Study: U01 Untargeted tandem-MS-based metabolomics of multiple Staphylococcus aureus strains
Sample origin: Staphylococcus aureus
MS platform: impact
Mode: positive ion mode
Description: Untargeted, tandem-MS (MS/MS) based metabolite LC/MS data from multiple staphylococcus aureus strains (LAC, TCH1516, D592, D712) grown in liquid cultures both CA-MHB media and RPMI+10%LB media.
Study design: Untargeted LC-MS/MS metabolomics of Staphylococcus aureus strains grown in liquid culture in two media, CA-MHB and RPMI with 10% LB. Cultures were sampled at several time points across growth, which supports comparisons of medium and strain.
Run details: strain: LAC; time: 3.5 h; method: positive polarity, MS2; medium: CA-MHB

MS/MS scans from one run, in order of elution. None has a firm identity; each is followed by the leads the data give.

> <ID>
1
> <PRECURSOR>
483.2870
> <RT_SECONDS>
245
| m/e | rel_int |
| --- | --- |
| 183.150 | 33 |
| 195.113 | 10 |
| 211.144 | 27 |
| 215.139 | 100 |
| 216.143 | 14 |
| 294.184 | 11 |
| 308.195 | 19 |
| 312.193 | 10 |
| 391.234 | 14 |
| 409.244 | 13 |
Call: No confident formula. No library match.

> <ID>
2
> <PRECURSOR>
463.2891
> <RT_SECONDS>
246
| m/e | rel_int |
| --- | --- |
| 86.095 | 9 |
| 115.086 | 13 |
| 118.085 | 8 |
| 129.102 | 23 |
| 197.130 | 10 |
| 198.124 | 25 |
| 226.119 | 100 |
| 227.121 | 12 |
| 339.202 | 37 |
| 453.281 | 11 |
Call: By mass alone: 118.085 C5H12NO2+, 115.086 C5H11N2O+, 86.095 C5H12N+. No confident formula. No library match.

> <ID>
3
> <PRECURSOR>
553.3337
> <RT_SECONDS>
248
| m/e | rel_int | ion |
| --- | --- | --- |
| 155.118 | 5 | C8H15N2O+ |
| 183.112 | 5 | C9H15N2O2+ |
| 195.112 | 4 | C10H15N2O2+ |
| 200.139 | 33 | C9H18N3O2+ |
| 228.134 | 9 | C10H18N3O3+ |
| 229.154 | 82 | C11H21N2O3+ |
| 230.157 | 10 |  |
| 326.207 | 100 | C16H28N3O4+ |
| 327.210 | 19 |  |
| 437.732 | 4 |  |
Call: Tentatively CCC(C)C(NC(=O)C(N)CC(N)=O)C(=O)N1CCCC1C(=O)N1CCCC1C(=O)NC(CC(C)C)C(=O)O or a related isomer (C26H44N6O7, [M+H]+). Class: Polypeptides. Confidence 0.53.
Structure candidates for C26H44N6O7 [M+H]+, most likely first: CCC(C)C(NC(=O)C(N)CC(N)=O)C(=O)N1CCCC1C(=O)N1CCCC1C(=O)NC(CC(C)C)C(=O)O 30% | CCC(C)C(NC(=O)C1CCCN1C(=O)C1CCCN1C(=O)C(NC(=O)C(N)CC(N)=O)C(C)CC)C(=O)O (in silico) 10% | not listed 60%

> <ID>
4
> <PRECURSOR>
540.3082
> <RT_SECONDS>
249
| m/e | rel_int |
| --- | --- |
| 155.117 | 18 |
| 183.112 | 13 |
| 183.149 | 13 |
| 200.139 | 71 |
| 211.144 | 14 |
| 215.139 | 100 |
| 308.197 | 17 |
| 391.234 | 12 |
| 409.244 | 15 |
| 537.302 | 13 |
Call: No confident formula. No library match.

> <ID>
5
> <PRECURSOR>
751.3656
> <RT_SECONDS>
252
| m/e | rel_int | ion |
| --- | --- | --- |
| 166.086 | 18 | C9H12NO2+ |
| 197.128 | 21 | C10H17N2O2+ |
| 233.128 | 25 | C13H17N2O2+ |
| 261.123 | 39 | C14H17N2O3+ |
| 263.139 | 63 | C14H19N2O3+ |
| 326.171 | 43 |  |
| 360.191 | 22 |  |
| 489.234 | 88 |  |
| 490.237 | 24 |  |
| 751.365 | 100 | C38H51N6O10+ (precursor) |
Call: [M+H]+ of C38H50N6O10; probably CC(C)C(NC(=O)C1CCCN1C(=O)C(N)Cc1ccc(O)cc1)C(=O)NC(CCC(=O)O)C(=O)N1CCCC1C(=O)NC(Cc1ccccc1)C(=O)O or a near isomer. Class: Carboxylic acids and derivatives. Confidence 0.77.
Structure candidates for C38H50N6O10 [M+H]+, most likely first: CC(C)C(NC(=O)C1CCCN1C(=O)C(N)Cc1ccc(O)cc1)C(=O)NC(CCC(=O)O)C(=O)N1CCCC1C(=O)NC(Cc1ccccc1)C(=O)O 77% | not listed 23%

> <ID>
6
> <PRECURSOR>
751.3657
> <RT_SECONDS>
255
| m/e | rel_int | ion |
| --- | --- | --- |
| 166.086 | 24 | C9H12NO2+ |
| 197.128 | 28 | C10H17N2O2+ |
| 233.128 | 32 | C13H17N2O2+ |
| 261.123 | 54 | C14H17N2O3+ |
| 263.139 | 80 | C14H19N2O3+ |
| 326.170 | 55 | C15H24N3O5+ |
| 360.191 | 29 |  |
| 489.233 | 100 |  |
| 490.236 | 27 |  |
| 751.365 | 99 | C38H51N6O10+ (precursor) |
Call: [M+H]+ of C38H50N6O10; probably CC(C)C(NC(=O)C1CCCN1C(=O)C(N)Cc1ccc(O)cc1)C(=O)NC(CCC(=O)O)C(=O)N1CCCC1C(=O)NC(Cc1ccccc1)C(=O)O or a near isomer. Class: Carboxylic acids and derivatives. Confidence 0.78.
Structure candidates for C38H50N6O10 [M+H]+, most likely first: CC(C)C(NC(=O)C1CCCN1C(=O)C(N)Cc1ccc(O)cc1)C(=O)NC(CCC(=O)O)C(=O)N1CCCC1C(=O)NC(Cc1ccccc1)C(=O)O 78% | not listed 22%

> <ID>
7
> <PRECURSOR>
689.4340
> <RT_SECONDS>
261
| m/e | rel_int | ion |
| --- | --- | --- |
| 110.070 | 9 | C5H8N3+ |
| 183.149 | 8 | C10H19N2O+ |
| 211.144 | 11 | C11H19N2O2+ |
| 223.155 | 35 | C11H19N4O+ |
| 229.154 | 100 | C11H21N2O3+ |
| 230.158 | 12 |  |
| 251.150 | 48 | C12H19N4O2+ |
| 439.291 | 25 |  |
| 461.286 | 18 |  |
| 689.433 | 38 | C34H57N8O7+ (precursor) |
Call: C34H57N8O7+; most likely C34H56N8O7 as [M+H]+. No structure assigned. Confidence 0.98.
Structure candidates for C34H56N8O7 [M+H]+, most likely first: CC(C)CC(NC(=O)C1CCCN1C(=O)C(CC(C)C)NC(=O)C1CCCN1C(=O)C(CC(C)C)NC(=O)C(N)Cc1cnc[nH]1)C(=O)O 28% | not listed 72%

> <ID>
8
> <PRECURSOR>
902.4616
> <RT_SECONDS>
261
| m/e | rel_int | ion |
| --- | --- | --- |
| 212.103 | 40 | C9H14N3O3+ |
| 229.155 | 83 | C11H21N2O3+ |
| 230.158 | 10 |  |
| 350.135 | 24 |  |
| 435.223 | 13 |  |
| 440.250 | 100 |  |
| 441.253 | 21 |  |
| 463.218 | 11 |  |
| 674.313 | 10 |  |
| 902.461 | 34 | C42H64N9O13+ (precursor) |
Call: Tentatively CCC(C)C(NC(=O)C1CCCN1C(=O)C(CC(N)=O)NC(=O)C1CCCN1C(=O)C(NC(=O)C(CC(=O)O)NC(=O)C(CO)NC(=O)C(N)Cc1ccccc1)C(C)CC)C(=O)O or a related isomer (C42H63N9O13, [M+H]+). Class: Peptidomimetics. Confidence 0.51.
Structure candidates for C42H63N9O13 [M+H]+, most likely first: CCC(C)C(NC(=O)C1CCCN1C(=O)C(CC(N)=O)NC(=O)C1CCCN1C(=O)C(NC(=O)C(CC(=O)O)NC(=O)C(CO)NC(=O)C(N)Cc1ccccc1)C(C)CC)C(=O)O 28% | not listed 72%

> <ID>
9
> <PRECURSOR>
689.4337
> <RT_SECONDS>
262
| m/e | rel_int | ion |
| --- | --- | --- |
| 110.071 | 12 | C5H8N3+ |
| 183.149 | 10 | C10H19N2O+ |
| 211.144 | 11 | C11H19N2O2+ |
| 223.155 | 38 | C11H19N4O+ |
| 229.154 | 100 | C11H21N2O3+ |
| 230.158 | 12 |  |
| 251.150 | 45 |  |
| 439.291 | 22 |  |
| 461.286 | 17 |  |
| 689.433 | 34 | C34H57N8O7+ (precursor) |
Call: Tentatively CC(C)CC(NC(=O)C1CCCN1C(=O)C(CC(C)C)NC(=O)C1CCCN1C(=O)C(CC(C)C)NC(=O)C(N)Cc1cnc[nH]1)C(=O)O or a related isomer (C34H56N8O7, [M+H]+). Confidence 0.51.
Structure candidates for C34H56N8O7 [M+H]+, most likely first: CC(C)CC(NC(=O)C1CCCN1C(=O)C(CC(C)C)NC(=O)C1CCCN1C(=O)C(CC(C)C)NC(=O)C(N)Cc1cnc[nH]1)C(=O)O 31% | CC(C)CC(N)C(=O)NC(Cc1cnc[nH]1)C(=O)NC(CC(C)C)C(=O)N1CCCC1C(=O)NC(CC(C)C)C(=O)N1CCCC1C(=O)O 4% | not listed 65%

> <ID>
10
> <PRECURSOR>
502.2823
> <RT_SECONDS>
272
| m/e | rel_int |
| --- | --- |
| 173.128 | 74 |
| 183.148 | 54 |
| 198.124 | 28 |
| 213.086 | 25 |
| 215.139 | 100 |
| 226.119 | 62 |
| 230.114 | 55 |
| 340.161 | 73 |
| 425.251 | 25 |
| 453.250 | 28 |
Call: No confident formula. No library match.

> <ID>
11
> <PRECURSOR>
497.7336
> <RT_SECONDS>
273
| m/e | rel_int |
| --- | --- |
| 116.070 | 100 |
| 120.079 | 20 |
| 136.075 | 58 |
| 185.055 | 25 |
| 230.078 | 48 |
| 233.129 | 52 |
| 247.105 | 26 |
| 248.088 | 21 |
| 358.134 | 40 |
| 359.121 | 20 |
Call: By mass alone: 116.070 C5H10NO2+. No confident formula. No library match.

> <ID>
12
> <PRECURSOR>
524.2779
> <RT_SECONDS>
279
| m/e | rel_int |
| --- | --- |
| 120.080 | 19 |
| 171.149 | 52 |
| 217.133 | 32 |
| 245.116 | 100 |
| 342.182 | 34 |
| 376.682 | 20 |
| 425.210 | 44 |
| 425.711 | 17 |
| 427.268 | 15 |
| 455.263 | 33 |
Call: By mass alone: 171.149 C9H19N2O+, 120.080 C8H10N+. Often a marker: 120.080 (phenylalanine immonium); isomers are possible. No confident formula. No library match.

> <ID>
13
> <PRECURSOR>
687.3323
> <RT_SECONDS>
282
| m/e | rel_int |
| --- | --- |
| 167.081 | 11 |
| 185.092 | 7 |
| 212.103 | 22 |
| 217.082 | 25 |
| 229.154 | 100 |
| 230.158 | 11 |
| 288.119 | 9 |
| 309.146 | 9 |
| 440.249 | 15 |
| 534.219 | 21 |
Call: No confident formula. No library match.

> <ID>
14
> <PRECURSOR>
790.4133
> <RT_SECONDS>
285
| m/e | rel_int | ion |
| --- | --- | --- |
| 217.132 | 9 | C13H17N2O+ |
| 229.154 | 67 | C11H21N2O3+ |
| 233.128 | 15 | C13H17N2O2+ |
| 245.129 | 11 | C14H17N2O2+ |
| 261.123 | 19 | C14H17N2O3+ |
| 286.176 | 20 |  |
| 383.228 | 100 |  |
| 384.232 | 19 |  |
| 530.297 | 16 |  |
| 790.412 | 90 | C41H56N7O9+ (precursor) |
Call: [M+H]+ of C41H55N7O9; probably CCC(C)C(NC(=O)C1CCCN1C(=O)CNC(=O)C1CCCN1C(=O)C(Cc1ccccc1)NC(=O)C1CCCN1C(=O)C(N)Cc1ccc(O)cc1)C(=O)O or a near isomer. Confidence 0.71.
Structure candidates for C41H55N7O9 [M+H]+, most likely first: CCC(C)C(NC(=O)C1CCCN1C(=O)CNC(=O)C1CCCN1C(=O)C(Cc1ccccc1)NC(=O)C1CCCN1C(=O)C(N)Cc1ccc(O)cc1)C(=O)O 71% | not listed 29%

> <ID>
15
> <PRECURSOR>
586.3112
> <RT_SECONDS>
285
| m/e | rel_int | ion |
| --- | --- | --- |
| 136.075 | 56 | C8H10NO+ |
| 155.081 | 48 | C7H11N2O2+ |
| 183.149 | 76 | C10H19N2O+ |
| 212.103 | 48 |  |
| 217.133 | 61 | C13H17N2O+ |
| 235.142 | 43 | C13H19N2O2+ |
| 284.123 | 49 | C12H18N3O5+ |
| 301.150 | 92 |  |
| 337.223 | 100 |  |
| 365.219 | 66 |  |
Call: Tentative composition C26H44N5O10+. This spectrum alone may not be enough to confirm it. Confidence 0.53.

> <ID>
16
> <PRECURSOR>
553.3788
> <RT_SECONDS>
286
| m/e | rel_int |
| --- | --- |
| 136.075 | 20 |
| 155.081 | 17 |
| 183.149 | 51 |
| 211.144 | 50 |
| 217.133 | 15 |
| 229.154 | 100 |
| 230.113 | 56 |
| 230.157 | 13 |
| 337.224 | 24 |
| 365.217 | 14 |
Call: C28H50N5O6+; most likely C28H49N5O6 as [M+H]+. No structure assigned. The selected precursor is its M+1 isotope peak. Confidence 0.83.

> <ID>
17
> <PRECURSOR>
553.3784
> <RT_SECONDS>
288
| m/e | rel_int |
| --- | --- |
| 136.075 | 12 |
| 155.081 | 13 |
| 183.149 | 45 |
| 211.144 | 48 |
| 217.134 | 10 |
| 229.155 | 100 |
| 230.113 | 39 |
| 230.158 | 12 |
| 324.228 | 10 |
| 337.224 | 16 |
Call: C28H50N5O6+; most likely C28H49N5O6 as [M+H]+. No structure assigned. The selected precursor is its M+1 isotope peak. Confidence 0.83.

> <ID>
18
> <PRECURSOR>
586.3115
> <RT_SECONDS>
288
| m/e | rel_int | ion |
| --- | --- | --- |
| 136.074 | 55 | C8H10NO+ |
| 155.081 | 63 | C7H11N2O2+ |
| 183.147 | 51 | C10H19N2O+ |
| 212.102 | 50 | C9H14N3O3+ |
| 217.135 | 84 |  |
| 229.153 | 43 | C11H21N2O3+ |
| 284.124 | 39 |  |
| 301.148 | 74 |  |
| 337.224 | 100 | C17H29N4O3+ |
| 365.215 | 56 |  |
Call: Tentative composition C26H44N5O10+. This spectrum alone may not be enough to confirm it. Confidence 0.60.

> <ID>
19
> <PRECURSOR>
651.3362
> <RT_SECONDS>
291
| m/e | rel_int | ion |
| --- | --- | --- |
| 183.149 | 13 | C10H19N2O+ |
| 184.108 | 9 |  |
| 195.076 | 11 | C9H11N2O3+ |
| 212.103 | 37 | C9H14N3O3+ |
| 229.154 | 100 | C11H21N2O3+ |
| 230.115 | 8 |  |
| 230.158 | 9 |  |
| 244.127 | 8 | C10H18N3O4+ |
| 309.147 | 12 |  |
| 440.250 | 24 |  |
Call: C30H47N6O10+; most likely C30H46N6O10 as [M+H]+. No structure assigned. A better scan would help confirm this. Confidence 0.89.

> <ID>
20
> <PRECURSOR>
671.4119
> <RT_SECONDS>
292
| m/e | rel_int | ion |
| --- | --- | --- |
| 217.134 | 9 | C13H17N2O+ |
| 245.128 | 11 | C14H17N2O2+ |
| 279.171 | 8 |  |
| 342.181 | 4 |  |
| 360.192 | 7 |  |
| 376.223 | 19 |  |
| 377.227 | 4 |  |
| 473.275 | 100 | C25H37N4O5+ |
| 474.278 | 27 |  |
| 475.281 | 4 |  |
Call: Tentatively CC(C)CC(NC(=O)C(Cc1ccccc1)NC(=O)C1CCCN1C(=O)C1CCCN1C(=O)C(NC(=O)C(N)C(C)C)C(C)C)C(=O)O or a related isomer (C35H54N6O7, [M+H]+). Class: Polypeptides. Confidence 0.58.
Structure candidates for C35H54N6O7 [M+H]+, most likely first: CC(C)CC(NC(=O)C(Cc1ccccc1)NC(=O)C1CCCN1C(=O)C1CCCN1C(=O)C(NC(=O)C(N)C(C)C)C(C)C)C(=O)O 58% | CCC(C)C(NC(=O)C(Cc1ccccc1)NC(=O)C1CCCN1C(=O)C1CCCN1C(=O)C(NC(=O)C(N)C(C)C)C(C)C)C(=O)O (in silico) 5% | not listed 37%

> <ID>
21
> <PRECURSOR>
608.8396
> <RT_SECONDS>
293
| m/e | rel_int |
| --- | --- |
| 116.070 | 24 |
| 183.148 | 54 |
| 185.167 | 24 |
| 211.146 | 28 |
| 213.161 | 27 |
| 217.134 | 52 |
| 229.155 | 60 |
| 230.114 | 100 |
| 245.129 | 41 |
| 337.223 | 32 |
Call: By mass alone: 116.070 C5H10NO2+. No confident formula. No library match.

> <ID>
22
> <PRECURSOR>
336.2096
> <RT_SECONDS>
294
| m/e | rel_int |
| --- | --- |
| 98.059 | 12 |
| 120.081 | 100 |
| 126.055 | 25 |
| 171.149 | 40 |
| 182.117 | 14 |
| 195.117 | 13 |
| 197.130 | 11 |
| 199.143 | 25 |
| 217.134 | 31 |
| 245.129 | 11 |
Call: By mass alone: 120.081 C8H10N+. Often a marker: 120.081 (phenylalanine immonium); isomers are possible. Formula candidates: C18H30N3OS+ (score 0.15, explains 64%). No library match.

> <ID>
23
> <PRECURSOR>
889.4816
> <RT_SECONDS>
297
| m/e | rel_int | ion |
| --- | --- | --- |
| 217.133 | 9 | C13H17N2O+ |
| 229.154 | 26 | C11H21N2O3+ |
| 245.128 | 10 |  |
| 263.139 | 8 | C14H19N2O3+ |
| 286.176 | 10 |  |
| 383.228 | 100 |  |
| 384.231 | 19 |  |
| 627.349 | 39 |  |
| 628.352 | 14 |  |
| 889.480 | 33 | C46H65N8O10+ (precursor) |
Call: Tentatively CCC(C)C(NC(=O)C1CCCN1C(=O)CNC(=O)C1CCCN1C(=O)C(Cc1ccccc1)NC(=O)C1CCCN1C(=O)C(Cc1ccc(O)cc1)NC(=O)C(N)C(C)C)C(=O)O or a related isomer (C46H64N8O10, [M+H]+). Class: Carboxylic acids and derivatives. Confidence 0.51.
Structure candidates for C46H64N8O10 [M+H]+, most likely first: CCC(C)C(NC(=O)C1CCCN1C(=O)CNC(=O)C1CCCN1C(=O)C(Cc1ccccc1)NC(=O)C1CCCN1C(=O)C(Cc1ccc(O)cc1)NC(=O)C(N)C(C)C)C(=O)O 38% | not listed 62%

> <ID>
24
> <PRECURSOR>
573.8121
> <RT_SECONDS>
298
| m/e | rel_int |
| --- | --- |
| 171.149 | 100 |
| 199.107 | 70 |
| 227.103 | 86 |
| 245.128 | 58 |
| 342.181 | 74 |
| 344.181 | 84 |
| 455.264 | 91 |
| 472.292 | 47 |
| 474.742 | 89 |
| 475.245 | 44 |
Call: No confident formula. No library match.

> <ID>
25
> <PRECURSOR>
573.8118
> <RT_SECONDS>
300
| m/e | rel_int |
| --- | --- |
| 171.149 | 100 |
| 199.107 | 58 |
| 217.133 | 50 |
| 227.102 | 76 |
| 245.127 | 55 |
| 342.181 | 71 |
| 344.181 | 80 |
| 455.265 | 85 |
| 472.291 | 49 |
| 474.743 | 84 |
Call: No confident formula. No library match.

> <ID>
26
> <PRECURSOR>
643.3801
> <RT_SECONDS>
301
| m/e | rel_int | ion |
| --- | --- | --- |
| 127.086 | 20 | C6H11N2O+ |
| 155.082 | 58 | C7H11N2O2+ |
| 178.133 | 23 | C10H16N3+ |
| 183.149 | 100 | C10H19N2O+ |
| 206.129 | 23 | C11H16N3O+ |
| 211.144 | 72 | C11H19N2O2+ |
| 229.155 | 23 | C11H21N2O3+ |
| 284.139 | 26 | C16H18N3O2+ |
| 319.213 | 28 |  |
| 342.238 | 81 | C17H32N3O4+ |
Call: Tentatively CCC(C)C(NC(=O)C1CCCN1C(=O)C(Cc1ccccc1)NC(=O)C1CCCN1C(=O)CN)C(=O)NC(CC(C)C)C(=O)O or a related isomer (C33H50N6O7, [M+H]+). Class: Polypeptides. Confidence 0.51.
Structure candidates for C33H50N6O7 [M+H]+, most likely first: CCC(C)C(NC(=O)C(NC(=O)C1CCCN1C(=O)C(Cc1ccccc1)NC(=O)C1CCCN1C(=O)CN)C(C)CC)C(=O)O 9% | CCC(C)C(NC(=O)C1CCCN1C(=O)C(Cc1ccccc1)NC(=O)C1CCCN1C(=O)CN)C(=O)NC(CC(C)C)C(=O)O 3% | not listed 88%

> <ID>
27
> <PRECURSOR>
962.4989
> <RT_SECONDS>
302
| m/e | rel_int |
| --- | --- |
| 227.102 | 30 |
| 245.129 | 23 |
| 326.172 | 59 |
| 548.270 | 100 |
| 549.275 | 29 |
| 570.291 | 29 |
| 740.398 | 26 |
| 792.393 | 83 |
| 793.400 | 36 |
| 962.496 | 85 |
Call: C48H68N9O12+; most likely C48H67N9O12 as [M+H]+. No structure assigned. Class: Carboxylic acids and derivatives. Confidence 0.85.
Structure candidates for C48H67N9O12 [M+H]+, most likely first: CC(NC(=O)C(N)C(C)C)C(=O)N1CCCC1C(=O)NC(Cc1ccccc1)C(=O)N1CCCC1C(=O)NC(CCC(=O)O)C(=O)NC(C(=O)NC(Cc1ccccc1)C(=O)NCC(=O)O)C(C)C (in silico) 14% | not listed 86%

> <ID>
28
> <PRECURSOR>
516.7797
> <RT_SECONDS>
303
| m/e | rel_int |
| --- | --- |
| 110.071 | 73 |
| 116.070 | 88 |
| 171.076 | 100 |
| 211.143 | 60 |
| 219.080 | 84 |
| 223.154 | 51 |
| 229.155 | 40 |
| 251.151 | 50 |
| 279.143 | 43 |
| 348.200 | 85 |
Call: By mass alone: 116.070 C5H10NO2+. No confident formula. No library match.

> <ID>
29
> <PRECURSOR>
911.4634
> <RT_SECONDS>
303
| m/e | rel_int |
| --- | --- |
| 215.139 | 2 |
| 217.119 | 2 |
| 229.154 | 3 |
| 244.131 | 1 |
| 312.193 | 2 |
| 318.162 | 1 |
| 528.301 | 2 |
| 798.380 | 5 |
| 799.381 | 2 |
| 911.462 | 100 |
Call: C46H64N8NaO10+; most likely C46H64N8O10 as [M+Na]+. No structure assigned. Class: Carboxylic acids and derivatives. This ion alone may not settle the call. Confidence 0.88.

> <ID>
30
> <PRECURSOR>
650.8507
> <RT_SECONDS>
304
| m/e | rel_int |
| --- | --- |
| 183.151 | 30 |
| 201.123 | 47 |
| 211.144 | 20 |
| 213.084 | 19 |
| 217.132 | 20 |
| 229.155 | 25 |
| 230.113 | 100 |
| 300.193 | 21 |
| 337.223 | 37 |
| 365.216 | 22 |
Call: No confident formula. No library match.

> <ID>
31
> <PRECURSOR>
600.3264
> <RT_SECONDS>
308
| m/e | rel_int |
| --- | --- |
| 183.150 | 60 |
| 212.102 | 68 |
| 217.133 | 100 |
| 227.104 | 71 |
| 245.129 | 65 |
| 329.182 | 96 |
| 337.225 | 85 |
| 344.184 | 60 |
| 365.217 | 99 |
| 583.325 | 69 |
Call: No confident formula. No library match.

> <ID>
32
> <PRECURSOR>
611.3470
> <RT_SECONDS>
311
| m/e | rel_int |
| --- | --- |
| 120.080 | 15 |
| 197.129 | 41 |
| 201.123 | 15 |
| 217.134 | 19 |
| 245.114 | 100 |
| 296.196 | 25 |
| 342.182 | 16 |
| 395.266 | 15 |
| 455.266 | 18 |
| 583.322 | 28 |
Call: By mass alone: 120.080 C8H10N+. Often a marker: 120.080 (phenylalanine immonium); isomers are possible. No confident formula. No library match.

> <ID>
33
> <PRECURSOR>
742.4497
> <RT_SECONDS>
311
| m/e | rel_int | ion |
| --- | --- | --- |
| 155.081 | 45 | C7H11N2O2+ |
| 183.149 | 67 | C10H19N2O+ |
| 211.145 | 81 | C11H19N2O2+ |
| 231.170 | 34 | C11H23N2O3+ |
| 284.140 | 28 |  |
| 324.227 | 49 | C17H30N3O3+ |
| 441.306 | 100 |  |
| 512.285 | 32 | C27H38N5O5+ |
| 625.371 | 38 |  |
| 742.448 | 64 | C38H60N7O8+ (precursor) |
Call: Tentatively CCC(C)C(NC(=O)C(NC(=O)C1CCCN1C(=O)C(Cc1ccccc1)NC(=O)C1CCCN1C(=O)CN)C(C)CC)C(=O)NC(C(=O)O)C(C)C or a related isomer (C38H59N7O8, [M+H]+). Class: Polypeptides. Confidence 0.52.
Structure candidates for C38H59N7O8 [M+H]+, most likely first: CCC(C)C(NC(=O)C(NC(=O)C1CCCN1C(=O)C(Cc1ccccc1)NC(=O)C1CCCN1C(=O)CN)C(C)CC)C(=O)NC(C(=O)O)C(C)C 42% | CCC(C)C(NC(=O)C1CCCN1C(=O)C(Cc1ccccc1)NC(=O)C1CCCN1C(=O)CN)C(=O)NC(CC(C)C)C(=O)NC(C(=O)O)C(C)C 12% | not listed 46%

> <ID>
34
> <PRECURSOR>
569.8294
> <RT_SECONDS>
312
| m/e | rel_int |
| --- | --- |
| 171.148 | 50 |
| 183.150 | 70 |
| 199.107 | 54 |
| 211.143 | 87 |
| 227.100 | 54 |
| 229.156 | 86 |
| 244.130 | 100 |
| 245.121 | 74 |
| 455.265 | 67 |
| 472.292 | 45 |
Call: No confident formula. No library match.
